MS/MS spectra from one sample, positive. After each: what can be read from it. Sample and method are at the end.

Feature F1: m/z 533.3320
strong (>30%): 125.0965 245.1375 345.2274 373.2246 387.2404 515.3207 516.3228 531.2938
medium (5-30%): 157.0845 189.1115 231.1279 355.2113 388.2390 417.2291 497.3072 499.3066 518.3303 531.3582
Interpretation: Mass differences fit H2O to 515.3207. Fragments with one fitting formula: 125.0965 C8H13O+. Ranked ion formulas (unconfirmed): C28H45N4O6+ 0.11. Elutes at 281 s.

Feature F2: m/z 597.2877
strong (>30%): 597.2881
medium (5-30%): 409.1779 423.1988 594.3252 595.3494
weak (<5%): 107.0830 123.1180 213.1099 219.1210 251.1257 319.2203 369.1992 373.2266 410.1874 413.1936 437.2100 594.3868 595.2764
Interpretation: Tentative composition C28H46NaO12+. A better scan would help confirm this. Elutes at 282 s.

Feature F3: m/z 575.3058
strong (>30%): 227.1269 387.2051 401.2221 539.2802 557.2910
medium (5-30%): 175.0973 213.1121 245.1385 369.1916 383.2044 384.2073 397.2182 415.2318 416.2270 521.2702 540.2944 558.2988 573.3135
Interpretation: Tentative composition C28H47O12+. A better scan would help confirm this. Elutes at 283 s.

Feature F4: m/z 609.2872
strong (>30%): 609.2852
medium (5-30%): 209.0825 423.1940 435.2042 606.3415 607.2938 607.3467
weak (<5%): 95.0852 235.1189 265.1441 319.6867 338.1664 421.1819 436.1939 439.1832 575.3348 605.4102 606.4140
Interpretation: Fragments with one fitting formula: 95.0852 C7H11+. Elutes at 284 s.

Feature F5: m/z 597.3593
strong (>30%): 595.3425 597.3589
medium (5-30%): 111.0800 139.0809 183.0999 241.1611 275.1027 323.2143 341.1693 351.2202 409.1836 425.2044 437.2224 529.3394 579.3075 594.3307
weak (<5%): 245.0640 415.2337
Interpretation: Not annotated. Elutes at 285 s.

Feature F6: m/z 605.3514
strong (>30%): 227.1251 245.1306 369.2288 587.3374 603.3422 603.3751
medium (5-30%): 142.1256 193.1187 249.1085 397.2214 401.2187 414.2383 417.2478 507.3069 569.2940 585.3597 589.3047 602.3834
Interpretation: Composition C30H53O12+; not identified further. A better scan would help confirm this. Elutes at 286 s.

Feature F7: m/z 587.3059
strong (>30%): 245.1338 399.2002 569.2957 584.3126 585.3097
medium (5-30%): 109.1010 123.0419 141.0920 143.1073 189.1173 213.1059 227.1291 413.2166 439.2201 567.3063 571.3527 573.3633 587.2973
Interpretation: Mass differences fit H2O to 569.2957. Fragments with one fitting formula: 109.1010 C8H13+. Elutes at 286 s.

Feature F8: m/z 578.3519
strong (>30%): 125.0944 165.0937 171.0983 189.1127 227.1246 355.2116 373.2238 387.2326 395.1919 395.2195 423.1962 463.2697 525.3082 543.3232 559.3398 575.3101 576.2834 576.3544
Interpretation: Tentative composition C28H52NO11+. A better scan would help confirm this. Elutes at 288 s.

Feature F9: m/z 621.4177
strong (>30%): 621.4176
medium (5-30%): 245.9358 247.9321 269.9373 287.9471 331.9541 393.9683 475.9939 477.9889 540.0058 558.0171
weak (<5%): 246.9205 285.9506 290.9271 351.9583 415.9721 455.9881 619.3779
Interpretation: Composition C30H62NaO11+; not identified further. This ion alone may not settle the call. Elutes at 289 s.

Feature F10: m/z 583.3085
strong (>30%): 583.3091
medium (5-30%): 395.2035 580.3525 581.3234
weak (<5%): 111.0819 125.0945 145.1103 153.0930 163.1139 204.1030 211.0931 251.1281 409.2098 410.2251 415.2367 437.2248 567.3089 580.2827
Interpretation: Tentative composition C28H48NaO11+. This ion alone may not settle the call. Elutes at 289 s.

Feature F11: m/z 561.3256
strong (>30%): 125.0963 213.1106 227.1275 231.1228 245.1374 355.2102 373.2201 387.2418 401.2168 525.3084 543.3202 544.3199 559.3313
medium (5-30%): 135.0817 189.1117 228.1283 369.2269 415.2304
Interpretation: Tentative composition C28H49O11+. Elutes at 289 s.
Peak formulas, by exact mass: 415.2304 C21H35O8+ (C7H14O3 lost); 401.2168 C20H33O8+ (C8H16O3 lost); 373.2201 C19H33O7+ (C9H16O4 lost); 369.2269 C20H33O6+ (C8H16O5 lost); 355.2102 C19H31O6+; 245.1374 C12H21O5+; 231.1228 C11H19O5+; 227.1275 C12H19O4+; 189.1117 C9H17O4+; 125.0963 C8H13O+

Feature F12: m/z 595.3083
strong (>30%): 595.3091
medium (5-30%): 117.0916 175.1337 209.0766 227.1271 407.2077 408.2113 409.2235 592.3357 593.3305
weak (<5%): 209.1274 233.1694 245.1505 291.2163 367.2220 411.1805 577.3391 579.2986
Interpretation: Tentative composition C29H48NaO11+. This ion alone may not settle the call. Elutes at 290 s.

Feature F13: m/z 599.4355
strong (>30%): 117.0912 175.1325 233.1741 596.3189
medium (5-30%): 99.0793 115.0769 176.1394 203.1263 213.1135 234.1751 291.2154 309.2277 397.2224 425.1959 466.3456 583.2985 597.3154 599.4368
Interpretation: [M+H]+ of C30H62O11; probably PPG (10), CC(O)COC(C)COC(C)COC(C)COC(C)COC(C)COC(C)COC(C)COC(C)COC(C)CO or a near isomer. Likely class: Organooxygen compounds. A better scan would help confirm this. Elutes at 291 s.
Peak formulas, by exact mass: 599.4368 C30H63O11+ precursor; 309.2277 C15H33O6+; 291.2154 C15H31O5+; 233.1741 C12H25O4+; 175.1325 C9H19O3+; 117.0912 C6H13O2+
Candidates for C30H62O11 [M+H]+, with the chance of each: 42% PPG (10), CC(O)COC(C)COC(C)COC(C)COC(C)COC(C)COC(C)COC(C)COC(C)COC(C)CO; 16% CC(O)COC(C)COC(C)COC(C)COC(C)COCC(C)OCC(C)OCC(C)OCC(C)OCC(C)O; 42% something else

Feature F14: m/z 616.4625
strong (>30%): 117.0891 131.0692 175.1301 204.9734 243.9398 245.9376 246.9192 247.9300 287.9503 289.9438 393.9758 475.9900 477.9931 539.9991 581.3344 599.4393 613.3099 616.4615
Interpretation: Composition C30H66NO11+; not identified further. A better scan would help confirm this. Much of the strong signal is not assigned to this ion. Elutes at 291 s.

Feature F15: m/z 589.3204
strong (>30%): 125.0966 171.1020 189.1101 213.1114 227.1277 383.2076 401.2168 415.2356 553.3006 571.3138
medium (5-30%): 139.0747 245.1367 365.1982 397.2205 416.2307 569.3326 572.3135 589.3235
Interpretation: Tentative composition C29H49O12+. Elutes at 292 s.
Peak formulas, by exact mass: 589.3235 C29H49O12+ precursor; 553.3006 C29H45O10+ (2 H2O lost); 401.2168 C20H33O8+ (C9H16O4 lost); 397.2205 C21H33O7+ (C8H16O5 lost); 383.2076 C20H31O7+; 227.1277 C12H19O4+; 213.1114 C11H17O4+; 171.1020 C9H15O3+; 139.0747 C8H11O2+; 125.0966 C8H13O+

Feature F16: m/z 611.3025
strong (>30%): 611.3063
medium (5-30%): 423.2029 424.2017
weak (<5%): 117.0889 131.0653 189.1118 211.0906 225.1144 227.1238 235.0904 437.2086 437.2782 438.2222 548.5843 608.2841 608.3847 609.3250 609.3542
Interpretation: Tentative composition C29H48NaO12+. A better scan would help confirm this. Elutes at 292 s.

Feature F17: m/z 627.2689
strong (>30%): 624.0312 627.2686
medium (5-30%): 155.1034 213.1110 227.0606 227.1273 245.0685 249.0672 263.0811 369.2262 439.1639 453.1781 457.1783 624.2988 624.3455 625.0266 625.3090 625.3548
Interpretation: Tentative composition C36H39N2O8+. This ion alone may not settle the call. Elutes at 294 s.

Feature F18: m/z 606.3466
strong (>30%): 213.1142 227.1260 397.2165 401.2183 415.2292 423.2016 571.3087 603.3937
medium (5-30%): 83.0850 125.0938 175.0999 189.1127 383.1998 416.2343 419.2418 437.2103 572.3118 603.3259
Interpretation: Composition C29H52NO12+; not identified further. A better scan would help confirm this. Elutes at 294 s.

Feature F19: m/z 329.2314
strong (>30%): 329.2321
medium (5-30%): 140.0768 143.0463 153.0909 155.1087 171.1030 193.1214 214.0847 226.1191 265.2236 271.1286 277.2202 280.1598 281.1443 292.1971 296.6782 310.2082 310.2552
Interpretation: Tentative composition C18H33O5+. A better scan would help confirm this. Elutes at 296 s.

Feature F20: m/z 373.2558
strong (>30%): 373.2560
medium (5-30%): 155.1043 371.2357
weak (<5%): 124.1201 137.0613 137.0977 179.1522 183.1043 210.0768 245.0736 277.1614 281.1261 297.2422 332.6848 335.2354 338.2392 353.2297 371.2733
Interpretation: No annotation. Elutes at 297 s.

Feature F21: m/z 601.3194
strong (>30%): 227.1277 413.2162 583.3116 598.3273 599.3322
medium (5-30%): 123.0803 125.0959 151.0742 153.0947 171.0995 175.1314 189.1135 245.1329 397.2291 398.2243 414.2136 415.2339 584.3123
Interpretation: Composition C30H49O12+; not identified further. A better scan would help confirm this. Elutes at 297 s.

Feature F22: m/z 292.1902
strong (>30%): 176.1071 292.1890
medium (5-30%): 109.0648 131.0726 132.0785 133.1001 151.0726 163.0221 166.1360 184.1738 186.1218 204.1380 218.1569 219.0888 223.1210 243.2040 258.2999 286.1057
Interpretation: Likely formula C17H25NO3 ([M+H]+, ion C17H26NO3+). Elutes at 297 s.

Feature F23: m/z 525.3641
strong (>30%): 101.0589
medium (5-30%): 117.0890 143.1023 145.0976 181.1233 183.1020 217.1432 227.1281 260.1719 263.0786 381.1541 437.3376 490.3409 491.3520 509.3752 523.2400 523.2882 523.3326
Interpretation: Tentative composition C26H53O10+. A better scan would help confirm this. Elutes at 297 s.

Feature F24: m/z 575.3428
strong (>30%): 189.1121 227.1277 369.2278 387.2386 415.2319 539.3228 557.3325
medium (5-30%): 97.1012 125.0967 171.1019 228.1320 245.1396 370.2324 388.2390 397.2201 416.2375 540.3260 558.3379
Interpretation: Tentative composition C29H51O11+. Elutes at 299 s.
Peak formulas, by exact mass: 557.3325 C29H49O10+ (H2O lost); 539.3228 C29H47O9+ (2 H2O lost); 415.2319 C21H35O8+ (C8H16O3 lost); 397.2201 C21H33O7+ (C8H18O4 lost); 387.2386 C20H35O7+ (C9H16O4 lost); 369.2278 C20H33O6+; 227.1277 C12H19O4+; 189.1121 C9H17O4+; 171.1019 C9H15O3+; 125.0967 C8H13O+; 97.1012 C7H13+

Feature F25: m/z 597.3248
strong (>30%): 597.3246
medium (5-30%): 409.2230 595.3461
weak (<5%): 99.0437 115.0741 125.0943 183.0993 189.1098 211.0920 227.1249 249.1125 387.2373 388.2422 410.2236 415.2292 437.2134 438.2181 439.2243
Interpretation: Tentative composition C29H50NaO11+. Elutes at 299 s.
Peak formulas, by exact mass: 597.3246 C29H50NaO11+ precursor; 437.2134 C21H34NaO8+ (C8H16O3 lost); 415.2292 C19H36NaO8+ (C10H14O3 lost); 409.2230 C22H33O7+ (C7H17NaO4 lost); 387.2373 C20H35O7+; 249.1125 C14H17O4+; 227.1249 C10H20NaO4+; 183.0993 C8H16NaO3+; 125.0943 C6H14NaO+; 99.0437 C5H7O2+
